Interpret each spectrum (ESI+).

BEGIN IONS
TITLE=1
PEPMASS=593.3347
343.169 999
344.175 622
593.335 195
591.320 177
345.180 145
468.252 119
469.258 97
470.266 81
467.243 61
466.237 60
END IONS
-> Likely formula C33H44N4O6 ([M+H]+, ion C33H45N4O6+). Class: Tetrapyrroles and derivatives. (p = 0.88). It comes off at 4.4 min.
Peaks: 467.243: C28H35O6+; 468.252: C26H34N3O5+; 469.258: C28H37O6+; 470.266: C26H36N3O5+; 593.335: C33H45N4O6+ precursor
Ranked candidates for C33H44N4O6 [M+H]+: CCC1=C(C)C(=O)NC1CC1=NC(=Cc2[nH]c(CC3NC(=O)C(CC)C3C)c(C)c2CCC(=O)O)C(CCC(=O)O)=C1C (in silico), p=0.12; CCC=C(C)C(Cc1[nH]c(C=C2N=C(CC3NC(=O)C(C)=C3CC)C(C)=C2CCC(=O)O)c(CCC(=O)O)c1C)NC=O, p=0.04; none of these, p=0.84

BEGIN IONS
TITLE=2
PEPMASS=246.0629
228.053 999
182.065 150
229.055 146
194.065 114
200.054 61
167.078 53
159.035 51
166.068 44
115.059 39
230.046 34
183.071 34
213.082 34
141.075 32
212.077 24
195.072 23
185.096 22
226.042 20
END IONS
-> Neutral losses: H2O to 228.053. Tentative formulas, best first: C10H16NO2S2+ (79% of fragment height). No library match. It comes off at 4.4 min.

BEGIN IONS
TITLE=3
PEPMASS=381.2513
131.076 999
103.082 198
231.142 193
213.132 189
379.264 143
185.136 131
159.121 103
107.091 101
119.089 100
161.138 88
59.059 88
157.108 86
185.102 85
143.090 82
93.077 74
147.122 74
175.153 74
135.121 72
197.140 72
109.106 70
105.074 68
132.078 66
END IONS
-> Ion formula probably C18H37O8+. This ion alone may not settle the call. Some main peaks are unassigned, so the spectrum may be mixed. It comes off at 4.5 min.

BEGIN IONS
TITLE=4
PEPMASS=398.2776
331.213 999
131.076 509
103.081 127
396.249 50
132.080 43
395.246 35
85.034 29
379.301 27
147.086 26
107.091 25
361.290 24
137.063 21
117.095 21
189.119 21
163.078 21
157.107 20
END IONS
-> Likely formula C18H36O8 ([M+NH4]+, ion C18H40NO8+). This ion alone may not settle the call. (p = 0.78). It comes off at 4.5 min.
Peaks: 331.213: C17H31O6+ (CH9NO2 lost)

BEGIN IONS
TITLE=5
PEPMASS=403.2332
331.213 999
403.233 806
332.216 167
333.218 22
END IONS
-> Likely formula C18H36O8 ([M+Na]+, ion C18H36NaO8+). (p = 0.85). It comes off at 4.5 min.
Ranked candidates for C18H36O8 [M+Na]+: CC(O)COC(C)COC(C)COC(C)COC(C)COCCC(=O)O, p=0.30; CCC(C)COCCOCCOCCOCCOCCOCCC(=O)O, p=0.12; CC(O)COC(C)COC(C)COC(C)COC(C)COC(C)C(=O)O (in silico), p=0.03; none of these, p=0.55

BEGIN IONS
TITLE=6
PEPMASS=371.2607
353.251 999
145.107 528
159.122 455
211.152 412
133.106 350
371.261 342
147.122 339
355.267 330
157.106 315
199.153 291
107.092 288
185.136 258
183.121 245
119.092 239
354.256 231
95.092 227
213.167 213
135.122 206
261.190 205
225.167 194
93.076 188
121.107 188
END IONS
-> Composition C24H35O3+; not identified further. A better scan would help confirm this. Some main peaks are unassigned, so the spectrum may be mixed. It comes off at 4.5 min.

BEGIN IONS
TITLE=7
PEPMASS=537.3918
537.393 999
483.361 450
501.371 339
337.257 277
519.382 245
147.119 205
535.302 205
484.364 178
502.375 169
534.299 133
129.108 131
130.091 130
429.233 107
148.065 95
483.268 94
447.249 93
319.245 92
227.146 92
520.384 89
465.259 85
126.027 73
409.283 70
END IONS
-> Composition C30H53N2O6+; not identified further. A better scan would help confirm this. It comes off at 4.6 min.

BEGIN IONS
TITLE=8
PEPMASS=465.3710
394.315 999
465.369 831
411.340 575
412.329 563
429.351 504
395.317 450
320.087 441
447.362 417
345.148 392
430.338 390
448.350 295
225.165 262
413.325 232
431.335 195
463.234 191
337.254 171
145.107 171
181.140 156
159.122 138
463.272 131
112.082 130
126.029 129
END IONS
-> Ion formula probably C27H49N2O4+. (p = 0.80). It comes off at 4.6 min.
Peaks: 225.165: C17H21+; 337.254: C24H33O+; 394.315: C27H40NO+ (H9NO3 lost); 411.340: C27H43N2O+ (3 H2O lost); 429.351: C27H45N2O2+ (2 H2O lost); 430.338: C27H44NO3+ (H2O + NH3 lost); 447.362: C27H47N2O3+ (H2O lost); 465.369: C27H49N2O4+ precursor
Ranked candidates: 1,3-diaminopropane-CA, CC(CCC(=O)NCCCN)C1CCC2C3C(O)CC4CC(O)CCC4(C)C3CC(O)C12C as [M+H]+, p=0.21; CC(CCC(=O)NC1CC1)C1CCC2C3C(O)CC4CC(O)CCC4(C)C3CC(O)C12C as [M+NH4]+, p=0.14; CC(=O)CNC(=O)CCC(C)C1CCC2C3C(O)CC4CC(O)CCC4(C)C3CCC12C as [M+NH4]+, p=0.07; CNCCNC(=O)CCC(C)C1CCC2C3C(O)CC4CC(O)CCC4(C)C3CC(O)C12C as [M+H]+, p=0.06; CC(CCC(=O)NCCCN)C1CCC2C3C(O)C(O)C4CC(O)CCC4(C)C3CCC12C as [M+H]+ (in silico), p=0.03; none of these, p=0.49

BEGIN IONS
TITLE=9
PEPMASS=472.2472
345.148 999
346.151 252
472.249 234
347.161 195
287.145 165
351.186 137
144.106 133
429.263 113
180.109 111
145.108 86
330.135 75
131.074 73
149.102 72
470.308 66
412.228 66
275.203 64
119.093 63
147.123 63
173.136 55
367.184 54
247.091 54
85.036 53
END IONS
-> Likely formula C25H33N3O6 ([M+H]+, ion C25H34N3O6+). Class: Tetrapyrroles and derivatives. A better scan would help confirm this. (p = 0.86). It comes off at 4.6 min.
Peaks: 275.203: C18H27O2+; 330.135: C18H20NO5+; 347.161: C18H23N2O5+; 412.228: C23H30N3O4+ (C2H4O2 lost); 472.249: C25H34N3O6+ precursor

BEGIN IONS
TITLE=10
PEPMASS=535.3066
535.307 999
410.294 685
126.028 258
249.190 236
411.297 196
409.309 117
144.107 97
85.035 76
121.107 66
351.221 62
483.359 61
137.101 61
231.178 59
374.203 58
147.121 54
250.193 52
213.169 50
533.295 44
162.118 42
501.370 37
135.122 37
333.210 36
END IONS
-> Ion formula probably C25H47N2O8S+. (p = 0.64). It comes off at 4.6 min.
Peaks: 147.121: C8H19S+; 213.169: C13H25S+; 231.178: C13H27OS+; 249.190: C13H29O2S+; 333.210: C17H33O4S+; 374.203: C18H32NO5S+; 535.307: C25H47N2O8S+ precursor
Ranked candidates for C25H46N2O8S [M+H]+: C[N+](C)(C)CC(CC(=O)[O-])OC(=O)CCCCCCCC=CCCCCCC(=O)NCCS(=O)(=O)O (in silico), p=0.22; none of these, p=0.78

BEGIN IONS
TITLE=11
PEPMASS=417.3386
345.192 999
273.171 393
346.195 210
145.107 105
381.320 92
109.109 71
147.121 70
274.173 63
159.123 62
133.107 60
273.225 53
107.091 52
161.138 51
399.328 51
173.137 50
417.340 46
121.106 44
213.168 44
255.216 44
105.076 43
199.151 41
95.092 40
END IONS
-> Composition C27H45O3+; not identified further. A better scan would help confirm this. Some main peaks are unassigned, so the spectrum may be mixed. It comes off at 4.7 min.

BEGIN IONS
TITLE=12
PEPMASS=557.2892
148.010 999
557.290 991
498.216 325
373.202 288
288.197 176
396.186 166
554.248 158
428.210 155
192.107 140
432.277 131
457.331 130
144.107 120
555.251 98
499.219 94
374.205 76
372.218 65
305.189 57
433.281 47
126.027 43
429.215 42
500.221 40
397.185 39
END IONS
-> Ion formula probably C25H46N2NaO8S+. This ion alone may not settle the call. (p = 0.72). It comes off at 4.7 min.
Peaks: 192.107: C8H18NO2S+; 396.186: C18H31NNaO5S+; 498.216: C22H37NNaO8S+ (C3H9N lost); 557.290: C25H46N2NaO8S+ precursor

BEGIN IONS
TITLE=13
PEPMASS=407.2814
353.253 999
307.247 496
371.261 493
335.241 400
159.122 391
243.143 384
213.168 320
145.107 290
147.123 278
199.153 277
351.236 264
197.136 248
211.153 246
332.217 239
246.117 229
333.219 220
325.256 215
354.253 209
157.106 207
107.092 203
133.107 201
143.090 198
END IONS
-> Composition C24H39O5+; not identified further. A better scan would help confirm this. Some main peaks are unassigned, so the spectrum may be mixed. It comes off at 4.7 min.

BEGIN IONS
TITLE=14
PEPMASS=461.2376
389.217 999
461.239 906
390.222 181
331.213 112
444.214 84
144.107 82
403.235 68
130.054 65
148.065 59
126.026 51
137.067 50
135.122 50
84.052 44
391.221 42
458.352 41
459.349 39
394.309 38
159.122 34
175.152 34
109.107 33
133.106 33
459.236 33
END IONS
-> Ion formula probably C20H38NaO10+. (p = 0.64). It comes off at 4.7 min.
Ranked candidates for C20H38O10 [M+Na]+: C=CCOCCOCCOCCOCCOCCOCCOCCOCCC(=O)O, p=0.47; none of these, p=0.53

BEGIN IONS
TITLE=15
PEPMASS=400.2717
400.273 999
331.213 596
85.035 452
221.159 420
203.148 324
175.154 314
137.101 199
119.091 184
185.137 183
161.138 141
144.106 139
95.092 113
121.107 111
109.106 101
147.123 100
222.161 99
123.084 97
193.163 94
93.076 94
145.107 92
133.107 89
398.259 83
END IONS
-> Composition C21H38NO6+; not identified further. Some main peaks are unassigned, so the spectrum may be mixed. It comes off at 4.7 min.

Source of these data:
Organism: Mus musculus
Acquired on: impact
Method: LC-MS C18 positive ESI, maXis Impact
Material: feces
Latitude and longitude as deposited: 32.84 N, 117.26 W
Health: Chagas disease (infected)
Treatment: Trypanosoma cruzi infection (CL+Luc)
Infection phase: post
Time: day 21 post-infection
Extract: 50% methanol
MassIVE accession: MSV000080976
